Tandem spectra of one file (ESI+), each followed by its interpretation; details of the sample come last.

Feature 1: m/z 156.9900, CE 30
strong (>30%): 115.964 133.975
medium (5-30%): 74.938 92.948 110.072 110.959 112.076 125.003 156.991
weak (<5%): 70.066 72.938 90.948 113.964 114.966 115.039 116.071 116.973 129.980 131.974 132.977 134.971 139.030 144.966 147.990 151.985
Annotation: Reads as inorganic or metal-containing ion. Confidence 0.80. Observed at 33 s.

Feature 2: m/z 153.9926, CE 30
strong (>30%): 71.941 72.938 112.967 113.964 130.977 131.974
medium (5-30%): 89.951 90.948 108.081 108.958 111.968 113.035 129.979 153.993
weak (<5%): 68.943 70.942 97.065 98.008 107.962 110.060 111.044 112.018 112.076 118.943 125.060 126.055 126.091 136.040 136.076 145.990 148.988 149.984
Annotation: Formula: undetermined. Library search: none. Observed at 33 s.

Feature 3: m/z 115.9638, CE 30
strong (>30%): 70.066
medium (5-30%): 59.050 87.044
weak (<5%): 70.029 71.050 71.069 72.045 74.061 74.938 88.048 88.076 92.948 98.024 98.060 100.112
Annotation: Formula: undetermined. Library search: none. Observed at 33 s.

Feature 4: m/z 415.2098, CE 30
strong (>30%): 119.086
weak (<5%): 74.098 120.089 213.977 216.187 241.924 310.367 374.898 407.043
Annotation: Fragments with one fitting formula: 119.086 C9H11+. Tentative formulas, best first: C24H31O6+ (score 0.34, explains 49%). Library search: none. Observed at 34 s.

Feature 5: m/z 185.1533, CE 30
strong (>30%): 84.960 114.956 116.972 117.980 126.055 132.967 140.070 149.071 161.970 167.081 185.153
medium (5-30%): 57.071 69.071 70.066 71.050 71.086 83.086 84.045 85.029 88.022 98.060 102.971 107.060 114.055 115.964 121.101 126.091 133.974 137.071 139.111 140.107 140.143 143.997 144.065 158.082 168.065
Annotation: Fragments with one fitting formula: 140.143 C9H18N+, 140.107 C8H14NO+, 126.091 C7H12NO+, 85.029 C4H5O2+, 83.086 C6H11+, 71.086 C5H11+, 71.050 C4H7O+, 69.071 C5H9+. Formula: undetermined. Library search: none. The spectrum may be mixed. Observed at 55 s.

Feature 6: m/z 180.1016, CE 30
strong (>30%): 105.034 [C7H5O+ loss of C3H9NO] 108.045 [C6H6NO+ loss of C4H8O] 134.060 [C8H8NO+ loss of C2H6O] 152.070 [C8H10NO2+ loss of C2H4] 180.102 [C10H14NO2+ precursor]
medium (5-30%): 93.070 [C7H9+ loss of C3H5NO2] 106.065 [C7H8N+ loss of C3H6O2] 110.060 [C6H8NO+ loss of C4H6O] 111.969 116.972 117.980 121.065 [C8H9O+ loss of C2H5NO] 125.060 [C7H9O2+ loss of C3H5N] 129.979 132.967 134.096 [C9H12N+ loss of CH2O2] 135.045 [C8H7O2+ loss of C2H7N] 135.092 136.076 [C8H10NO+ loss of C2H4O] 139.963 149.060 [C9H9O2+ loss of CH5N] 152.106 155.974 157.973 162.055 162.091 [C10H12NO+ loss of H2O] 163.075 [C10H11O2+ loss of NH3] 163.087 163.111
weak (<5%): 81.034 119.086 [C9H11+ loss of CH3NO2] 135.081 153.075 153.102 156.976 161.060
Annotation: Ion C10H14NO2+, likely [M+H]+ of C10H13NO2; structure open. Confidence 0.76. The spectrum may be mixed. Observed at 55 s.

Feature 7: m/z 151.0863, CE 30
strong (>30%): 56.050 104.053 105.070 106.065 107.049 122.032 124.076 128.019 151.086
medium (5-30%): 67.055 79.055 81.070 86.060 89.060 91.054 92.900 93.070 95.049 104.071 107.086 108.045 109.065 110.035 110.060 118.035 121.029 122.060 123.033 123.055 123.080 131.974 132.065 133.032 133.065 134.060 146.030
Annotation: Tentative composition C8H11N2O+. The spectrum may be mixed. Observed at 57 s.

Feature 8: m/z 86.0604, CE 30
strong (>30%): 86.060 [C4H8NO+ precursor]
medium (5-30%): 69.034 [C4H5O+ loss of NH3] 69.070
weak (<5%): 53.003 56.050 [C3H6N+ loss of CH2O] 57.034 [C3H5O+ loss of CH3N] 57.054 57.058 57.071 58.066 [C3H8N+ loss of CO] 59.050 [C3H7O+ loss of HCN] 67.055 68.050 [C4H6N+ loss of H2O] 71.074
Annotation: Ion C4H8NO+, likely [M+H]+ of C4H7NO; structure open. Confidence 0.94. The spectrum may be mixed. Observed at 61 s.

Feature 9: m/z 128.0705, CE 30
strong (>30%): 82.066 [C5H8N+ loss of CH2O2] 128.071 [C6H10NO2+ precursor]
medium (5-30%): 53.039 [C4H5+ loss of C2H5NO2] 55.019 [C3H3O+ loss of C3H7NO] 55.055 [C4H7+ loss of C2H3NO2] 57.034 [C3H5O+ loss of C3H5NO] 57.045 69.071 [C5H9+ loss of CHNO2] 71.050 [C4H7O+ loss of C2H3NO] 73.065 [C4H9O+ loss of C2HNO] 81.034 [C5H5O+ loss of CH5NO] 83.050 [C5H7O+ loss of CH3NO] 83.061 83.086 84.045 [C4H6NO+ loss of C2H4O] 86.060 [C4H8NO+ loss of C2H2O] 99.044 [C5H7O2+ loss of CH3N] 100.076 [C5H10NO+ loss of CO] 109.029 110.024 110.060 [C6H8NO+ loss of H2O] 111.044 [C6H7O2+ loss of NH3]
weak (<5%): 55.935 56.050 [C3H6N+ loss of C3H4O2] 57.071 [C4H9+ loss of C2HNO2] 69.034 [C4H5O+ loss of C2H5NO] 72.081 [C4H10N+ loss of C2O2] 81.071 84.081 [C5H10N+ loss of CO2] 85.029 [C4H5O2+ loss of C2H5N] 86.097 101.060 [C5H9O2+ loss of HCN] 109.040 110.032 111.117 112.112
Annotation: Ion C6H10NO2+, likely [M+H]+ of C6H9NO2; structure open. Confidence 0.84. Observed at 62 s.

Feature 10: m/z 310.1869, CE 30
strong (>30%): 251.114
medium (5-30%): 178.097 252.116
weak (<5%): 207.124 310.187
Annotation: Neutral losses: C3H9N to 251.114. Formula: undetermined. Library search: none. Observed at 73 s.

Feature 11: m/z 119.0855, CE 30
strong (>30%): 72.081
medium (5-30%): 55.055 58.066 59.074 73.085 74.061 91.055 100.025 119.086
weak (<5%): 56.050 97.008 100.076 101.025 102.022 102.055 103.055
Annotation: Tentative composition C9H11+. Possibly formed in the source. The spectrum may be mixed. Observed at 76 s.

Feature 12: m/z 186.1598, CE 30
strong (>30%): 84.081 [C5H10N+ loss of C4H10N2O]
medium (5-30%): 55.935 70.066 [C4H8N+ loss of C5H12N2O] 72.081 [C4H10N+ loss of C5H10N2O] 84.045 [C4H6NO+ loss of C5H14N2] 86.061 [C4H8NO+ loss of C5H12N2] 86.097 [C5H12N+ loss of C4H8N2O] 88.022 102.092 [C5H12NO+ loss of C4H8N2] 105.935 110.097 [C7H12N+ loss of C2H8N2O] 117.103 [C5H13N2O+ loss of C4H7N] 123.945 126.055 128.951 140.071 141.138 [C8H17N2+ loss of CH3NO] 146.961 155.118 [C8H15N2O+ loss of CH5N] 163.940 168.149 [C9H18N3+ loss of H2O] 181.951 186.161 [C9H20N3O+ precursor]
weak (<5%): 83.086 [C6H11+ loss of C3H9N3O] 84.960 85.029 85.085 90.948 114.055 119.975 128.070 136.953 144.065 153.956 167.081 169.134
Annotation: Tentative composition C9H20N3O+. Confidence 0.85. The spectrum may be mixed. Observed at 76 s.

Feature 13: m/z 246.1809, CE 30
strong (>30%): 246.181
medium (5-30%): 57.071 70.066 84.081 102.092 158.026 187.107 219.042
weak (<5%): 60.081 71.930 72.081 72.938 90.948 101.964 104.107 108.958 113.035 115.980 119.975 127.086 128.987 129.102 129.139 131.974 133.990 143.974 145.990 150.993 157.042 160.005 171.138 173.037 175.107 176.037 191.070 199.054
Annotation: Neutral losses: C3H9N to 187.107. Fragments with one fitting formula: 171.138 C10H19O2+, 129.139 C7H17N2+, 129.102 C6H13N2O+, 104.107 C5H14NO+, 102.092 C5H12NO+, 84.081 C5H10N+, 72.081 C4H10N+, 70.066 C4H8N+, 60.081 C3H10N+, 57.071 C4H9+. Often a marker: 84.081 (lysine or pipecolate immonium), 70.066 (proline immonium); isomers are possible. Formula: undetermined. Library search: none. Observed at 76 s.

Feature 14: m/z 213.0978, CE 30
strong (>30%): 110.071 [C5H8N3+ loss of C3H5NO3]
medium (5-30%): 85.076 [C4H9N2+ loss of C4H4N2O3] 112.112 117.988 129.139 141.000 153.066 [C7H9N2O2+ loss of CH4N2O] 154.062 [C6H8N3O2+ loss of C2H5NO] 156.077 [C6H10N3O2+ loss of C2H3NO] 167.093 [C7H11N4O+ loss of CH2O2] 195.088 [C8H11N4O2+ loss of H2O] 213.098 [C8H13N4O3+ precursor]
weak (<5%): 84.081 [C5H10N+ loss of C3H3N3O3] 111.075 122.072 138.066 [C6H8N3O+ loss of C2H5NO2] 150.066 158.027 178.061
Annotation: Tentatively Histidylglycine, NC(Cc1c[nH]cn1)C(=O)NCC(=O)O or a related isomer (C8H12N4O3, [M+H]+). Confidence 0.63. Observed at 78 s.
Chance of each structure for C8H12N4O3 [M+H]+: 0.63 Histidylglycine, NC(Cc1c[nH]cn1)C(=O)NCC(=O)O | 0.37 none of these

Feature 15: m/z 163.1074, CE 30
strong (>30%): 82.066 [C5H8N+ loss of CH7NO3] 122.058 128.071 [C6H10NO2+ loss of H2O + NH3]
medium (5-30%): 56.050 [C3H6N+ loss of C3H9NO3] 61.029 [C2H5O2+ loss of C4H10N2O] 72.045 [C3H6NO+ loss of C3H9NO2] 74.024 [C2H4NO2+ loss of C4H11NO] 81.034 [C5H5O+ loss of CH10N2O2] 84.081 [C5H10N+ loss of CH5NO3] 85.029 [C4H5O2+ loss of C2H10N2O] 85.085 100.076 [C5H10NO+ loss of CH5NO2] 102.055 [C4H8NO2+ loss of C2H7NO] 107.086 121.065 131.090 133.029 135.080 144.067 145.097 [C6H13N2O2+ loss of H2O] 146.082 [C6H12NO3+ loss of NH3] 163.110 [C6H15N2O3+ precursor]
weak (<5%): 50.985 63.905 73.029 [C3H5O2+ loss of C3H10N2O] 81.876 97.029 120.909 121.117 136.076
Annotation: Ion C6H15N2O3+, likely [M+H]+ of C6H14N2O3; structure open. Confidence 0.71. The spectrum may be mixed. Observed at 80 s.
Chance of each structure for C6H14N2O3 [M+H]+: 0.35 5-hydroxylysine, NCC(O)CCC(N)C(=O)O | 0.04 3-hydroxylysine, NCCCC(O)C(N)C(=O)O | 0.61 none of these

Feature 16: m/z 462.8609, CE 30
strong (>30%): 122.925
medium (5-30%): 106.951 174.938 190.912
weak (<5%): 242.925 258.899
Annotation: Reads as inorganic or metal-containing ion. Confidence 0.80. Observed at 80 s.

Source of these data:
Sample origin: Mus musculus
Acquired on: Thermo Q Exactive Orbitrap
Study design: Mice underwent unilateral renal ischemia-reperfusion (UIR) or sham surgery, then received FG4592 or vehicle daily for 18 days. Kidney metabolomes at day 21 were compared to study the AKI to CKD transition and the effect of FG4592.
Sample: strain: C57BL/6; time: day 21 after surgery; material: kidney; method: positive mode; treatment: unilateral ischemia-reperfusion (UIR)
Data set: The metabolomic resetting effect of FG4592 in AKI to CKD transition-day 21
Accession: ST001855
